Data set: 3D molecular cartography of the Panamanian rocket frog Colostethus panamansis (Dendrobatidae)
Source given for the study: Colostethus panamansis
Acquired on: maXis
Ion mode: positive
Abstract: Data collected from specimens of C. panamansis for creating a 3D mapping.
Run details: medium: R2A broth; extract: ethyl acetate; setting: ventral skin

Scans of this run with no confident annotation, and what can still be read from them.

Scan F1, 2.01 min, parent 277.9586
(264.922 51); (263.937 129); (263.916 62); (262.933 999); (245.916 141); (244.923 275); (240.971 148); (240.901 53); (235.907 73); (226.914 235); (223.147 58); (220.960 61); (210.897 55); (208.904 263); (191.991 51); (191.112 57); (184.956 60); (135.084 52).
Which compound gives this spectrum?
Likely inorganic or metal-containing ion. Confidence 0.80.

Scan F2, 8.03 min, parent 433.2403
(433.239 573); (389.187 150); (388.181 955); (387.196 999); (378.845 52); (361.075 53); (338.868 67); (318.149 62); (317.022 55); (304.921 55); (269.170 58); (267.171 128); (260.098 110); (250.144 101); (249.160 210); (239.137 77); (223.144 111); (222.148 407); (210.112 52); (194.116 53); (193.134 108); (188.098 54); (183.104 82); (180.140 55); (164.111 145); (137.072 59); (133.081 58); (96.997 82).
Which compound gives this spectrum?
Precursor loses C2H7N to 388.181, C2H6O to 387.196.

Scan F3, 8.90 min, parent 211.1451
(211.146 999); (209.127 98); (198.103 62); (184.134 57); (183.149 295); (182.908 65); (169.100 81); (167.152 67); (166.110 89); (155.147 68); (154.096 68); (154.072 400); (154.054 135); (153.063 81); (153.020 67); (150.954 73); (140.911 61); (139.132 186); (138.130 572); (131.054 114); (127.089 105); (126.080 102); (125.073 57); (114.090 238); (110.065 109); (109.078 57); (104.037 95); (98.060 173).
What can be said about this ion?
Tentatively Cyclo(proline-leucine), CC(C)CC1NC(=O)C2CCCN2C1=O or a related isomer (C11H18N2O2, [M+H]+). Class: Carboxylic acids and derivatives. Confidence 0.58.
Annotated peaks: 211.146 C11H19N2O2+ (precursor); 184.134 C10H18NO2+; 183.149 C10H19N2O+; 138.130 C9H16N+; 125.073 C6H9N2O+; 114.090 C6H12NO+; 109.078 C6H9N2+; 98.060 C5H8NO+
Candidates for C11H18N2O2 [M+H]+, with the chance of each: Cyclo(proline-leucine), CC(C)CC1NC(=O)C2CCCN2C1=O 58%; something else 42%

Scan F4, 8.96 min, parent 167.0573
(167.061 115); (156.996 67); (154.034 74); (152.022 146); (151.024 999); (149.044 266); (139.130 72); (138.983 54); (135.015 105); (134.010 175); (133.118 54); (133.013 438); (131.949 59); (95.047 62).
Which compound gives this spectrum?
Ion formula probably C5H11O6+. This scan alone may not settle the call. Confidence 0.69.
Annotated peaks: 151.024 C4H7O6+; 149.044 C5H9O5+; 133.013 C4H5O5+

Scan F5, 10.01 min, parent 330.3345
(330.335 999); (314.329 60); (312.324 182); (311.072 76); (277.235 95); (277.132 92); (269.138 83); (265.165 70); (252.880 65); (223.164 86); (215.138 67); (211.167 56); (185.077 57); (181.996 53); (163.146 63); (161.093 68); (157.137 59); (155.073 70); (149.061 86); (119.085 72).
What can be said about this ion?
Ion formula probably C20H44NO2+. This scan alone may not settle the call.

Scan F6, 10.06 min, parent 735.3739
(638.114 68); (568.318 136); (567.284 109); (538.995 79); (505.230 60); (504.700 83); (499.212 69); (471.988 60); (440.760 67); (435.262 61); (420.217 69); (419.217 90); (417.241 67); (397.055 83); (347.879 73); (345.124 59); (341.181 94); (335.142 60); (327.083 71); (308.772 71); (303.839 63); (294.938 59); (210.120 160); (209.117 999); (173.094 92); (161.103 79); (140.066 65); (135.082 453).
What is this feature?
Likely formula C42H54O11 ([M+H]+, ion C42H55O11+). This scan alone may not settle the call. Confidence 0.74.
Annotated peaks: 567.284 C29H43O11+; 435.262 C21H39O9+; 419.217 C27H31O4+; 417.241 C28H33O3+; 397.055 C20H13O9+; 345.124 C26H17O+; 341.181 C14H29O9+; 335.142 C25H19O+; 209.117 C12H17O3+; 135.082 C9H11O+
Candidates for C42H54O11 [M+H]+, with the chance of each: CC(C)(c1ccc(OCC(O)CO)cc1)c1ccc(OCC(O)COCC(O)COc2ccc(C(C)(C)c3ccc(OCC(O)CO)cc3)cc2)cc1 (in silico) 14%; CC(C)(c1ccc(OCC(O)CO)cc1)c1ccc(OCC(O)COC(CO)COc2ccc(C(C)(C)c3ccc(OCC(O)CO)cc3)cc2)cc1 9%; something else 77%

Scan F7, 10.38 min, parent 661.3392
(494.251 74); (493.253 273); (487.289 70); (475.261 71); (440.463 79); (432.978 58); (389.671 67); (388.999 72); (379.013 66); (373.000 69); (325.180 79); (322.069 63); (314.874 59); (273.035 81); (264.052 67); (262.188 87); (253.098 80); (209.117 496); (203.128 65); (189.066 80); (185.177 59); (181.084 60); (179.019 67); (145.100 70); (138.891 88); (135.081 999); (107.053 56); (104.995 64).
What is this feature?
Ion formula probably C39H49O9+. Confidence 0.58.
Annotated peaks: 493.253 C30H37O6+; 325.180 C21H25O3+; 253.098 C20H13+; 209.117 C12H17O3+; 203.128 C10H19O4+; 181.084 C10H13O3+; 179.019 C5H7O7+; 145.100 C11H13+; 135.081 C9H11O+
Candidates for C39H48O9 [M+H]+, with the chance of each: CC(C)(c1ccc(OCC(O)CO)cc1)c1ccc(OCC(O)COc2ccc(C(C)(C)c3ccc(OCC(O)CO)cc3)cc2)cc1 43%; COC(O)COc1ccc(C(C)(C)c2ccc(OCC(O)COc3ccc(C(C)(C)c4ccc(OCC(O)OC)cc4)cc3)cc2)cc1 6%; something else 51%

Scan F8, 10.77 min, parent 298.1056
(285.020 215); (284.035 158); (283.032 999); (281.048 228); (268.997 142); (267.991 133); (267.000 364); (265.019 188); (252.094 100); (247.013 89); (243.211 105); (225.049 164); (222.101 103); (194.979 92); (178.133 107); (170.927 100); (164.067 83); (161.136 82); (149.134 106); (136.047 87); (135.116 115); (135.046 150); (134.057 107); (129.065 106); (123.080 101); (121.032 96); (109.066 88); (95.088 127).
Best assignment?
By mass alone: 109.066 C7H9O+.

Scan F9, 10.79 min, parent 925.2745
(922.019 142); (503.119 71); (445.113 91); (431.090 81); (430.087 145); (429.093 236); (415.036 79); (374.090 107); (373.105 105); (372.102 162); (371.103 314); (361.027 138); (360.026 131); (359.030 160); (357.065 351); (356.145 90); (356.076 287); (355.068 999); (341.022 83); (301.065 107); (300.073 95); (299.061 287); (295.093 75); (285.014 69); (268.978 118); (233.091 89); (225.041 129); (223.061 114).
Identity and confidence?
Likely siloxane background ion. Confidence 0.95.

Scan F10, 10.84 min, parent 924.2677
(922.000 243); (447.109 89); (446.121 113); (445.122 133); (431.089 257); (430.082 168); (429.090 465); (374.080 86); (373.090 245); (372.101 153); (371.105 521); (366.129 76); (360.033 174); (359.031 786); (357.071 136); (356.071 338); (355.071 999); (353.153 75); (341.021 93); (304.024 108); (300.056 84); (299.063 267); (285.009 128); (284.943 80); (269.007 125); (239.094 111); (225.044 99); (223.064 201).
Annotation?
Likely siloxane background ion. This scan alone may not settle the call. Confidence 0.93.

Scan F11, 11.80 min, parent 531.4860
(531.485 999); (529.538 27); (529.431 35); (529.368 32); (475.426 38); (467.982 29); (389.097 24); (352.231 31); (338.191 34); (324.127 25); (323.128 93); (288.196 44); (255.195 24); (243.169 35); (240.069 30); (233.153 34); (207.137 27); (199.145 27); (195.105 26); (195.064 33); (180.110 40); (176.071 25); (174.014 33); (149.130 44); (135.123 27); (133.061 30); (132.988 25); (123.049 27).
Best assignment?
The ion is C32H64N2NaO2+. Another ion of the same compound would help confirm this.

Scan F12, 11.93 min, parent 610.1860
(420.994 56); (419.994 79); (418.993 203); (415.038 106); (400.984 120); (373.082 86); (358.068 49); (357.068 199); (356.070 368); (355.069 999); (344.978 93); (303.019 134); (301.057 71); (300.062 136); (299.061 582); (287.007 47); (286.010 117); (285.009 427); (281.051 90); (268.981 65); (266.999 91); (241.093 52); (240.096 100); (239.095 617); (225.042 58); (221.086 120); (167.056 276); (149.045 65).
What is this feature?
Likely siloxane background ion. Confidence 0.95.

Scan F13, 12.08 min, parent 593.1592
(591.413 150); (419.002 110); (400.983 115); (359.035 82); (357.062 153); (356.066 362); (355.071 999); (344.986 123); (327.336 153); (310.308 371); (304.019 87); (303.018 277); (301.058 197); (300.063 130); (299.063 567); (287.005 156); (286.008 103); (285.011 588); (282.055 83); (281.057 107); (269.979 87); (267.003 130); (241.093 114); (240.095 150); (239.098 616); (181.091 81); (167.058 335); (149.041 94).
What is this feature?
Likely siloxane background ion. Confidence 0.95.

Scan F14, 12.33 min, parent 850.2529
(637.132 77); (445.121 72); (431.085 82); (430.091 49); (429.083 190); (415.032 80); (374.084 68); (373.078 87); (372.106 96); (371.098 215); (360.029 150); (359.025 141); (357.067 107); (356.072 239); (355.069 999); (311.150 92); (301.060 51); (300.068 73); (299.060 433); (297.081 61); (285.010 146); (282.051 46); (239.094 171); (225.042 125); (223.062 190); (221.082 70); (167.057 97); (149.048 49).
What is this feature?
Likely siloxane background ion. Confidence 0.95.

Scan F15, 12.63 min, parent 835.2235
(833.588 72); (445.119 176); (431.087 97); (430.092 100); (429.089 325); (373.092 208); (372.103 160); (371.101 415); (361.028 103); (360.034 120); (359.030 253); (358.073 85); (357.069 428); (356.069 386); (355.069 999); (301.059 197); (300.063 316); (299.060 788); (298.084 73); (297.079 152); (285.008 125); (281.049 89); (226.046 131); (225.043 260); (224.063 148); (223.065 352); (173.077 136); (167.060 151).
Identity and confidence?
Likely siloxane background ion. Confidence 0.95.

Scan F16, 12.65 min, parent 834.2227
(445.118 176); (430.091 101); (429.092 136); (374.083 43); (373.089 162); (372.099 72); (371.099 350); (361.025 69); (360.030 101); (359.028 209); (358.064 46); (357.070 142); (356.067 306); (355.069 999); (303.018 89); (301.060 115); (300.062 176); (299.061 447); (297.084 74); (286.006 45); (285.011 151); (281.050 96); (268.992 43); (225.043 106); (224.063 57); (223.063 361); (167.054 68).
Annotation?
Likely siloxane background ion. Confidence 0.95.

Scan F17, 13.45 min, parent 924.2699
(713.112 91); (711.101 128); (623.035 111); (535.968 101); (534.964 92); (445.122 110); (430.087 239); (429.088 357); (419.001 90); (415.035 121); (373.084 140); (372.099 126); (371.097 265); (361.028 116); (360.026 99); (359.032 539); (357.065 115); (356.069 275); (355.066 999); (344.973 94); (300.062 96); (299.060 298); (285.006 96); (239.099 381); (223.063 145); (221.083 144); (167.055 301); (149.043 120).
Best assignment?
Likely siloxane background ion. Confidence 0.95.

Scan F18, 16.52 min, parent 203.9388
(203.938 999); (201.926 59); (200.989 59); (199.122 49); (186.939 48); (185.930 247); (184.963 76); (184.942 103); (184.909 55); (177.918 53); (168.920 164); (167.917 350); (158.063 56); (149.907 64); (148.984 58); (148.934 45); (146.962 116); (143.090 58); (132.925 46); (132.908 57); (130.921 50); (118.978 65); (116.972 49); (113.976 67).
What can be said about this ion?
Precursor loses H2O to 185.930, 2 H2O to 167.917, 3 H2O to 149.907.

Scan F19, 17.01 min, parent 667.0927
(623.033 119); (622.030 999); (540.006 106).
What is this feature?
Precursor loses C2H7N to 622.030.
